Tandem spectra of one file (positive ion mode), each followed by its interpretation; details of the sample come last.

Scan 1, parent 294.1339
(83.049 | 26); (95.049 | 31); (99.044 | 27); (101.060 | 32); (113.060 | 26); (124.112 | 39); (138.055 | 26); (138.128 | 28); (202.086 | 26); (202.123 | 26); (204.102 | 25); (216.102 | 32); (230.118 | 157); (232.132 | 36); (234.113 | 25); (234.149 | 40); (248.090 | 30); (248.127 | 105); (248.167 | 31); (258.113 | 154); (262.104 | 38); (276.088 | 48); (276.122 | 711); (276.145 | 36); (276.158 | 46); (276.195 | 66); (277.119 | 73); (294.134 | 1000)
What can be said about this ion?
Likely formula C15H19NO5 ([M+H]+, ion C15H20NO5+). Eluted at 0.7 min.

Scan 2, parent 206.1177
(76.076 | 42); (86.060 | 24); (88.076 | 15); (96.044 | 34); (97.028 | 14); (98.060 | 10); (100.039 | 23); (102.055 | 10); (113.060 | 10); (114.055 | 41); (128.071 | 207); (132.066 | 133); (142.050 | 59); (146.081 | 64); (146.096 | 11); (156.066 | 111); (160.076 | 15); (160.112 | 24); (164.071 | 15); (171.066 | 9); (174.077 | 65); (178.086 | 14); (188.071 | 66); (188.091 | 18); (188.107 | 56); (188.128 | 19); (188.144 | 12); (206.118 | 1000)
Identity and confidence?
Tentative composition C12H16NO2+. Eluted at 1.5 min.

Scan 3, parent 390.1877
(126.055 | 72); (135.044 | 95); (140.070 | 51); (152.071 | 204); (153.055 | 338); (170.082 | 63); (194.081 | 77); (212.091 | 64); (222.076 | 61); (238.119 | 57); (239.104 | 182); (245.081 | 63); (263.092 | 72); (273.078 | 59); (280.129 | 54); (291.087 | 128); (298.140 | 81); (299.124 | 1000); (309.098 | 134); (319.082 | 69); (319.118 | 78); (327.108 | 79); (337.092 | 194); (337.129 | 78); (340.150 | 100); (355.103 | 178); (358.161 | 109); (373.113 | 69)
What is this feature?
Precursor loses CH4O to 358.161, C3H9NO2 to 299.124. By mass alone: 153.055 C8H9O3+, 152.071 C8H10NO2+, 140.070 C7H10NO2+, 126.055 C6H8NO2+. No formula scored well. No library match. Eluted at 1.6 min.

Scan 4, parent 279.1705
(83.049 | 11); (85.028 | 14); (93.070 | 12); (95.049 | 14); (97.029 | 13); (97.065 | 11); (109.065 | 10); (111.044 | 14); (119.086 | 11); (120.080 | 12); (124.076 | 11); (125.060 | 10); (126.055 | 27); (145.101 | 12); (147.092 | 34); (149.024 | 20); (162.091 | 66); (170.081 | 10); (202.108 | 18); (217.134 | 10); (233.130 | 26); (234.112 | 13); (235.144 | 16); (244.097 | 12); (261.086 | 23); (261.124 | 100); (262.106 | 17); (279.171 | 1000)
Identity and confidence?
Ion formula C15H23N2O3+; adduct and structure open. This ion alone may not settle the call. Eluted at 1.9 min.
Peaks:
  279.171: precursor
  235.144: C13H19N2O2+ (C2H4O lost)
  234.112: C13H16NO3+ (C2H7N lost)
  217.134: C13H17N2O+ (C2H6O2 lost)
  170.081: C8H12NO3+ (C7H11N lost)
  162.091: C10H12NO+ (C5H11NO2 lost)
  149.024: C8H5O3+ (C7H18N2 lost)
  147.092: C9H11N2+ (C6H12O3 lost)
  145.101: C11H13+ (C4H10N2O3 lost)
  126.055: C6H8NO2+ (C9H15NO lost)
  125.060: C7H9O2+ (C8H14N2O lost)
  124.076: C7H10NO+ (C8H13NO2 lost)
  120.080: C8H10N+ (C7H13NO3 lost)
  119.086: C9H11+ (C6H12N2O3 lost)
  111.044: C6H7O2+ (C9H16N2O lost)
  109.065: C7H9O+ (C8H14N2O2 lost)
  97.065: C6H9O+ (C9H14N2O2 lost)
  97.029: C5H5O2+ (C10H18N2O lost)
  95.049: C6H7O+ (C9H16N2O2 lost)
  93.070: C7H9+ (C8H14N2O3 lost)
  85.028: C4H5O2+ (C11H18N2O lost)
  83.049: C5H7O+ (C10H16N2O2 lost)

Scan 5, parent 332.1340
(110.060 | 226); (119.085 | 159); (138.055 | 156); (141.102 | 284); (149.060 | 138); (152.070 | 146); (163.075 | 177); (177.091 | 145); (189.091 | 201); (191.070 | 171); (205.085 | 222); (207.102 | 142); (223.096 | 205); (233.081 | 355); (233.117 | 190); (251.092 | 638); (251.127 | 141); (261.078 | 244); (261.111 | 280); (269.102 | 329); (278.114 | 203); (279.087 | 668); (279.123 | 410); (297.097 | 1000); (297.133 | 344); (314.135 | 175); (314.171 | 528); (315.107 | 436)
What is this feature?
Tentative composition C14H22NO8+. Eluted at 2.2 min.
Peaks:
  315.107: C14H19O8+ (NH3 lost)
  297.097: C14H17O7+ (H2O + NH3 lost)
  279.087: C14H15O6+ (2 H2O + NH3 lost)
  269.102: C13H17O6+ (CH5NO2 lost)
  251.092: C13H15O5+ (CH7NO3 lost)
  233.081: C13H13O4+ (CH9NO4 lost)
  223.096: C12H15O4+ (C2H7NO4 lost)
  207.102: C12H15O3+ (C2H7NO5 lost)
  205.085: C12H13O3+ (C2H9NO5 lost)
  191.070: C11H11O3+ (C3H11NO5 lost)
  189.091: C12H13O2+ (C2H9NO6 lost)
  177.091: C11H13O2+ (C3H9NO6 lost)
  163.075: C10H11O2+ (C4H11NO6 lost)
  152.070: C8H10NO2+ (C6H12O6 lost)
  149.060: C9H9O2+ (C5H13NO6 lost)
  119.085: C9H11+

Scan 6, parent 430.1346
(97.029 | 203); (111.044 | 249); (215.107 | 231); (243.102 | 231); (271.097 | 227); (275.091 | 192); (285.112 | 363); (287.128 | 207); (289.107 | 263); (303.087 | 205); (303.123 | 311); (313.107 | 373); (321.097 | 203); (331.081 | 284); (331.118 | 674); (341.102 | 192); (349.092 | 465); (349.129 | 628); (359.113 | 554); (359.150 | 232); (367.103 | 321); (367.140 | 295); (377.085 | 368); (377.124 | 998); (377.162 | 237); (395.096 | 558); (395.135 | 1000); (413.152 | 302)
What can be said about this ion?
Likely formula C18H20O11 ([M+NH4]+, ion C18H24NO11+). Eluted at 3.0 min.
Peaks:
  367.103: C17H19O9+ (CH5NO2 lost)
  349.092: C17H17O8+ (CH7NO3 lost)
  331.081: C17H15O7+ (CH9NO4 lost)
  321.097: C16H17O7+ (C2H7NO4 lost)
  303.123: C17H19O5+ (CH5NO6 lost)
  303.087: C16H15O6+ (C2H9NO5 lost)
  289.107: C16H17O5+ (C2H7NO6 lost)
  287.128: C17H19O4+ (CH5NO7 lost)
  285.112: C17H17O4+ (CH7NO7 lost)
  275.091: C15H15O5+ (C3H9NO6 lost)
  271.097: C16H15O4+ (C2H9NO7 lost)
  243.102: C15H15O3+ (C3H9NO8 lost)
  215.107: C14H15O2+
  111.044: C6H7O2+
  97.029: C5H5O2+

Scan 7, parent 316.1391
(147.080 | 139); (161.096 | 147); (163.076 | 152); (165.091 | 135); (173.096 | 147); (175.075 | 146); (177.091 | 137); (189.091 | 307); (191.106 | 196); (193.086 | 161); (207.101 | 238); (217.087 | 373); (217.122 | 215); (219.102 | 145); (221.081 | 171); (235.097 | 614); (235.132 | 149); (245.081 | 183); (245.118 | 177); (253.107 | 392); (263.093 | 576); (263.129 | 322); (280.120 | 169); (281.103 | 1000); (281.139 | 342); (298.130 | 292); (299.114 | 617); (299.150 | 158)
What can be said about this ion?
Ion formula C14H22NO7+; adduct and structure open. Eluted at 3.2 min.
Peaks:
  298.130: C14H20NO6+ (H2O lost)
  253.107: C13H17O5+ (CH5NO2 lost)
  245.081: C14H13O4+ (H9NO3 lost)
  235.097: C13H15O4+ (CH7NO3 lost)
  221.081: C12H13O4+ (C2H9NO3 lost)
  219.102: C13H15O3+ (CH7NO4 lost)
  217.087: C13H13O3+ (CH9NO4 lost)
  207.101: C12H15O3+ (C2H7NO4 lost)
  193.086: C11H13O3+ (C3H9NO4 lost)
  191.106: C12H15O2+ (C2H7NO5 lost)
  189.091: C12H13O2+ (C2H9NO5 lost)
  177.091: C11H13O2+ (C3H9NO5 lost)
  175.075: C11H11O2+ (C3H11NO5 lost)
  173.096: C12H13O+ (C2H9NO6 lost)
  165.091: C10H13O2+ (C4H9NO5 lost)
  163.076: C10H11O2+ (C4H11NO5 lost)
  161.096: C11H13O+ (C3H9NO6 lost)
  147.080: C10H11O+ (C4H11NO6 lost)

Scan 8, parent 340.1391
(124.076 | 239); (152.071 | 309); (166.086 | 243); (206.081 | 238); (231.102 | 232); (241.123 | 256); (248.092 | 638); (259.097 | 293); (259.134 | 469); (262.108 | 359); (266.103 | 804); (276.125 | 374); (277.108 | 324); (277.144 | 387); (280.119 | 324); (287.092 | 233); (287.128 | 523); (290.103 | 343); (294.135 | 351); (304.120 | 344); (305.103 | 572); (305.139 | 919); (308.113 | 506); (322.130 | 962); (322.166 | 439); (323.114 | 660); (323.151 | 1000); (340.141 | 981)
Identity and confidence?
Ion formula C16H22NO7+; adduct and structure open. Eluted at 4.3 min.
Peaks:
  340.141: precursor
  323.114: C16H19O7+ (NH3 lost)
  322.130: C16H20NO6+ (H2O lost)
  308.113: C15H18NO6+ (CH4O lost)
  305.103: C16H17O6+ (H2O + NH3 lost)
  290.103: C15H16NO5+ (CH6O2 lost)
  287.092: C16H15O5+ (2 H2O + NH3 lost)
  277.108: C15H17O5+ (CH5NO2 lost)
  266.103: C13H16NO5+ (C3H6O2 lost)
  262.108: C14H16NO4+ (C2H6O3 lost)
  259.097: C15H15O4+ (CH7NO3 lost)
  248.092: C13H14NO4+ (C3H8O3 lost)
  231.102: C14H15O3+ (C2H7NO4 lost)
  206.081: C11H12NO3+ (C5H10O4 lost)
  166.086: C9H12NO2+ (C7H10O5 lost)
  152.071: C8H10NO2+ (C8H12O5 lost)
  124.076: C7H10NO+

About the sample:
Source given for the study: environmental samples
Acquired on: Q Exactive
Study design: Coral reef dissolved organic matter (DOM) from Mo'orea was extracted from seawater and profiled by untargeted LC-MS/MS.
Material: seawater DOM (PPL extract)
Setting: coral reef, Mo'orea
Method: Q Exactive LC-MS/MS, PPL extract
Data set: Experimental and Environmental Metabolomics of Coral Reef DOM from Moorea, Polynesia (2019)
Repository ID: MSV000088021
